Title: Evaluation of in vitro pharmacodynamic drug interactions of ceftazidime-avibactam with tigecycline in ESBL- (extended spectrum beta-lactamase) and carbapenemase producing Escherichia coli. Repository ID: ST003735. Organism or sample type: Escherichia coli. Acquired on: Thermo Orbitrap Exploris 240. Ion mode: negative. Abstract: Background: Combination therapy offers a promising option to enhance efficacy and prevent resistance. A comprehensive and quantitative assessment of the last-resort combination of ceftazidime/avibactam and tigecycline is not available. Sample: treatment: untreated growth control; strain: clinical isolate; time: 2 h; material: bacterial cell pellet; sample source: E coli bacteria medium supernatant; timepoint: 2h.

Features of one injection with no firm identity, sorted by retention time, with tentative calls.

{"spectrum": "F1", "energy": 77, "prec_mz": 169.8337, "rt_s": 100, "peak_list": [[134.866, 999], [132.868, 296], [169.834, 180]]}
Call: Likely inorganic or metal-containing ion. This scan alone may not settle the call. (p = 0.78)

{"spectrum": "F2", "charge_state": "1-", "energy": 77, "prec_mz": 129.0559, "rt_s": 101, "peak_list": [[129.056, 999, "precursor"], [73.030, 115, "C3H5O2- (C3H4O lost)"], [59.014, 35, "C2H3O2- (C4H6O lost)"], [85.066, 31, "C5H9O- (CO2 lost)"]]}
Call: C6H9O3-; most likely C6H10O3 as [M-H]-. No structure assigned. (p = 0.88).
Ranked candidates for C6H10O3 [M-H]-: 3-hydroxy-2-methylpent-4-enoic acid, C=CC(O)C(C)C(=O)O 0.15 | 1-hydroxyprop-2-enyl propanoate, C=CC(O)OC(=O)CC 0.04 | not listed 0.81

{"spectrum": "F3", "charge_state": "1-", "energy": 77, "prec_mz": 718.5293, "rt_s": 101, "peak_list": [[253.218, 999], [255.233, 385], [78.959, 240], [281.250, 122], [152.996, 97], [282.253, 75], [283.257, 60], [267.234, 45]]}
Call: Tentatively the lipid PE 34:1 (C39H76NO8P, [M-H]-). What was isolated is the M+2 isotope of that ion. (p = 0.55)

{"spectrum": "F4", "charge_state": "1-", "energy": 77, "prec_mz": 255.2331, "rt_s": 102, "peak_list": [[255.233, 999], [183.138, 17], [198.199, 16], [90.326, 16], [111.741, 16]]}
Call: Ion formula C16H31O2-; adduct and structure open. This scan alone may not settle the call.

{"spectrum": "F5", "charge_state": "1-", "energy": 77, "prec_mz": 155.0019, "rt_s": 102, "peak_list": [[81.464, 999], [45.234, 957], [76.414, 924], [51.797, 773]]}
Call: Ion formula probably C3H7O5S-. This scan alone may not settle the call. Much of the strong signal is not assigned to this ion.

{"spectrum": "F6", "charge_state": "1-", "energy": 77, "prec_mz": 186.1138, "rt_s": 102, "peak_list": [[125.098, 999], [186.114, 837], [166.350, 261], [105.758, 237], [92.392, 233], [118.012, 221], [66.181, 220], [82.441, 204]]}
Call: Ion formula C9H16NO3-; adduct and structure open. This scan alone may not settle the call.

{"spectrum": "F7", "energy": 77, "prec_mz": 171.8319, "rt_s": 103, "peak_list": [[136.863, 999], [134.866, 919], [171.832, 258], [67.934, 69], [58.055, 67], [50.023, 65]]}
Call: Likely inorganic or metal-containing ion. This scan alone may not settle the call. (p = 0.78)

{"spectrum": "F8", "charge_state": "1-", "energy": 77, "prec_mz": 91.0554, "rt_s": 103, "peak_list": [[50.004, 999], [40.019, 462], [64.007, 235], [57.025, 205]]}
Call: Ion formula probably C7H7-. Possibly formed in the source. The spectrum may be mixed.

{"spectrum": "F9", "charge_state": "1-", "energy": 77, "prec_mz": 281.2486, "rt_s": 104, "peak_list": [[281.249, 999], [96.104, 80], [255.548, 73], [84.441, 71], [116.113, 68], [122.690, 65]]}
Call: Ion formula C18H33O2-; adduct and structure open. This scan alone may not settle the call.

{"spectrum": "F10", "energy": 77, "prec_mz": 85.0295, "rt_s": 104, "peak_list": [[85.030, 999, "precursor"], [57.035, 540, "C3H5O- (CO lost)"], [44.998, 317, "CHO2- (C3H4 lost)"], [57.047, 252], [57.077, 225]]}
Call: C4H5O2-; most likely C4H6O2 as [M-H]-. No structure assigned. (p = 0.82).
Ranked candidates for C4H6O2 [M-H]-: Methacrylic acid, C=C(C)C(=O)O 0.34 | 2-methylidenecyclopropane-1,1-diol, C=C1CC1(O)O 0.04 | Crotonic acid, CC=CC(=O)O 0.04 | not listed 0.58

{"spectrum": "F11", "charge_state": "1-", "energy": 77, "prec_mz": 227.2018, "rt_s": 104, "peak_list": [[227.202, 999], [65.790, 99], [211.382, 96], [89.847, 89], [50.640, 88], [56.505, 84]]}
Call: Ion formula C14H27O2-; adduct and structure open. This scan alone may not settle the call.

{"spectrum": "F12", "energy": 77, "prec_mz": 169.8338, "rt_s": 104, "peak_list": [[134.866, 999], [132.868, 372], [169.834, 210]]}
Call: Likely inorganic or metal-containing ion. This scan alone may not settle the call. (p = 0.78)

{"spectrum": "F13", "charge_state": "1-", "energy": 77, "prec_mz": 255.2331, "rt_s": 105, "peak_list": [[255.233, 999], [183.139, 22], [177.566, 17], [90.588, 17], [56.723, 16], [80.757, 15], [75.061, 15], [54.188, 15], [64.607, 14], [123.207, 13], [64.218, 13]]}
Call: Ion formula C16H31O2-; adduct and structure open. This scan alone may not settle the call.

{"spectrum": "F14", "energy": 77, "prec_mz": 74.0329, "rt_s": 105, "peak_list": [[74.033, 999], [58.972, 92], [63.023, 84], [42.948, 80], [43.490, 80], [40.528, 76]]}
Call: Ion formula C3H5O2-; adduct and structure open. What was isolated is the M+1 isotope of that ion.

{"spectrum": "F15", "charge_state": "1-", "energy": 77, "prec_mz": 91.0303, "rt_s": 106, "peak_list": [[91.030, 999, "precursor"], [50.004, 513, "C3N- (C2H3N lost)"], [58.015, 143], [43.456, 120]]}
Call: C5H3N2-; most likely C5H4N2 as [M-H]-. No structure assigned. This scan alone may not settle the call. (p = 0.82).
Ranked candidates for C5H4N2 [M-H]-: Pyrrole-2-carbonitrile, N#Cc1ccc[nH]1 0.33 | 1H-pyrrole-3-carbonitrile, N#Cc1cc[nH]c1 0.04 | not listed 0.63

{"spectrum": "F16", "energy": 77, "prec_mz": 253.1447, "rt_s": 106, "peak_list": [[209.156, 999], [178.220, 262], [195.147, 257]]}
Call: C14H21O4-; most likely C14H22O4 as [M-H]-. No structure assigned. The spectrum may be mixed.

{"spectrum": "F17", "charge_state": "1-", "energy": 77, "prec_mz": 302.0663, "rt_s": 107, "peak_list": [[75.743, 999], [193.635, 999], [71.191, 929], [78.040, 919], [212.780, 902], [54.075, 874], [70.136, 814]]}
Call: Ion formula probably C10H13ClN5O4-. Much of the strong signal is not assigned to this ion.

{"spectrum": "F18", "energy": 77, "prec_mz": 253.2174, "rt_s": 107, "peak_list": [[253.217, 999, "precursor"], [209.155, 220, "C13H21O2- (C3H8 lost)"], [89.919, 60]]}
Call: C16H29O2-; most likely C16H30O2 as [M-H]-. No structure assigned. This scan alone may not settle the call. (p = 0.73)

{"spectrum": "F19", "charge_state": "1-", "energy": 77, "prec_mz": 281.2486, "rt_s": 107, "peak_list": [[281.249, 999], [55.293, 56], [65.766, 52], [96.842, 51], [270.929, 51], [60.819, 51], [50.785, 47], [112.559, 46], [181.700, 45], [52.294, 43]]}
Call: Ion formula C18H33O2-; adduct and structure open. This scan alone may not settle the call.

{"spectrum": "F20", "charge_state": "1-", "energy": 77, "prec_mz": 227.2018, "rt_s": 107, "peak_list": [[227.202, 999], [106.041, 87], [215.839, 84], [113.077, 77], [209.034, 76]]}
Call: Ion formula probably C14H27O2-. Possibly formed in the source.

{"spectrum": "F21", "charge_state": "1-", "energy": 77, "prec_mz": 315.0947, "rt_s": 107, "peak_list": [[153.042, 999, "C5H5N4O2-"], [110.036, 627, "C4H4N3O-"], [202.321, 119], [54.588, 117], [73.740, 116], [201.506, 116], [51.749, 111]]}
Call: Ion formula C11H15N4O7-; adduct and structure open. (p = 0.99)

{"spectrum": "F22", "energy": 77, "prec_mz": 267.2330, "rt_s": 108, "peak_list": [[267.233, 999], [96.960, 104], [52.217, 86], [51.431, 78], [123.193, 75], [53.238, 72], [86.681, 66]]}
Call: Ion formula probably C17H31O2-. This scan alone may not settle the call.

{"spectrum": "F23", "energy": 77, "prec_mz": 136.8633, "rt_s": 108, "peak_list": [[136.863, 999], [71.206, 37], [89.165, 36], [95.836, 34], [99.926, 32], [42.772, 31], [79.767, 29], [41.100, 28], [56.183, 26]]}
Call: Likely inorganic or metal-containing ion. This scan alone may not settle the call. (p = 0.78)

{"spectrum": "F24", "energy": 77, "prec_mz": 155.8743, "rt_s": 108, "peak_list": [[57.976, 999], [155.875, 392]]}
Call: Likely inorganic or metal-containing ion. (p = 0.65)

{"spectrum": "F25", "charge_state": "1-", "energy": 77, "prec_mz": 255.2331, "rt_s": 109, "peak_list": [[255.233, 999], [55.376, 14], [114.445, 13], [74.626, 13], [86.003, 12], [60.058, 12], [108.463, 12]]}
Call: Ion formula C16H31O2-; adduct and structure open. This scan alone may not settle the call.
